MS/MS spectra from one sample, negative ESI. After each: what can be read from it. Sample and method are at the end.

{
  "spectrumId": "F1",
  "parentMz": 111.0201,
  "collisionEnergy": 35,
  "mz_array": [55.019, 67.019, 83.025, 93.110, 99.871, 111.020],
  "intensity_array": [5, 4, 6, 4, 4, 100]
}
Likely formula C4H4N2O2 ([M-H]-, ion C4H3N2O2-). Retention 7.3 min.

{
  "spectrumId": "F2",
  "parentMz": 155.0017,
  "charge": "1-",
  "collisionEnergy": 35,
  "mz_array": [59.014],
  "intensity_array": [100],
  "ann": ["C2H3O2-"]
}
Ion formula probably C3H7O5S-. This spectrum alone may not be enough to confirm it. (p = 0.84). Retention 7.4 min.
Candidates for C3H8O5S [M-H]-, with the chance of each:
  45% LLQ, O=S(=O)(O)CC(O)CO
  3% 2,2-dihydroxypropane-1-sulfonic acid, CC(O)(O)CS(=O)(=O)O
  52% other

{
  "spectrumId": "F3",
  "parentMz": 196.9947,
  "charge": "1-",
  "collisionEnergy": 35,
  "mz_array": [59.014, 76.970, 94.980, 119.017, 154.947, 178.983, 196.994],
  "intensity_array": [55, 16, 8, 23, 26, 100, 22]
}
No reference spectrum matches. Ranked ion formulas (unconfirmed): C5H9O4S2-, score 0.89. The first would be C5H10O4S2 as [M-H]-. Assuming C5H9O4S2-: assigned ions: 178.983 C5H7O3S2-, 154.947 C2H3O4S2-, 119.017 C4H7O2S-, 94.980 CH3O3S-, 76.970 CHO2S-, 59.014 C2H3O2-. Precursor loses H2O to 178.983, C3H6 to 154.947. Retention 7.4 min.

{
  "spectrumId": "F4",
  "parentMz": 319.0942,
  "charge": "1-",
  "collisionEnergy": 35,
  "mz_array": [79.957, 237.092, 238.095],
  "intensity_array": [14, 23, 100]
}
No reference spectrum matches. Ranked ion formulas (unconfirmed): C15H15N2O6-, score 0.09. Retention 7.4 min.

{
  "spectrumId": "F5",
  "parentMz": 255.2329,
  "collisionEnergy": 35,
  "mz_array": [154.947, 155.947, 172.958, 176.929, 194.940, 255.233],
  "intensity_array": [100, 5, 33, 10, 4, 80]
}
Ion formula C16H31O2-; adduct and structure open. Much of the strong signal is not assigned to this ion. The spectrum may be mixed. Retention 7.4 min.

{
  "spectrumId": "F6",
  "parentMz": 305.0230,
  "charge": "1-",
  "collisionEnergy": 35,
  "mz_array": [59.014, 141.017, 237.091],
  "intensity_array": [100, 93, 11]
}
Reads as salt cluster ion (C8H12O8Na3-). (p = 0.96). Retention 7.4 min.

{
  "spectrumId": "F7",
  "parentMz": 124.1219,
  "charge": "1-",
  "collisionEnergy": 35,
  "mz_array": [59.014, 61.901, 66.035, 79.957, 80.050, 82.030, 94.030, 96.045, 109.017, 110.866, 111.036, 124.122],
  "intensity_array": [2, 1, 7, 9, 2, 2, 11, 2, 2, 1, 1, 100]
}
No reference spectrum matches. Formula: undetermined. Retention 7.4 min.

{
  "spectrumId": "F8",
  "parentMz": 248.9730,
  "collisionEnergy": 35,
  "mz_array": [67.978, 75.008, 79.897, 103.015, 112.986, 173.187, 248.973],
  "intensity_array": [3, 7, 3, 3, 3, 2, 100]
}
Ion formula probably C9H7Cl2O4-. This scan alone may not settle the call. Retention 7.4 min.

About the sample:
Sample origin: Homo sapiens
Acquired on: Thermo Orbitrap Fusion Lumos Tribrid
Method: HILIC negative mode
Material: pre-infusion CD19 CAR-T cells
Clinical group: leukemia
This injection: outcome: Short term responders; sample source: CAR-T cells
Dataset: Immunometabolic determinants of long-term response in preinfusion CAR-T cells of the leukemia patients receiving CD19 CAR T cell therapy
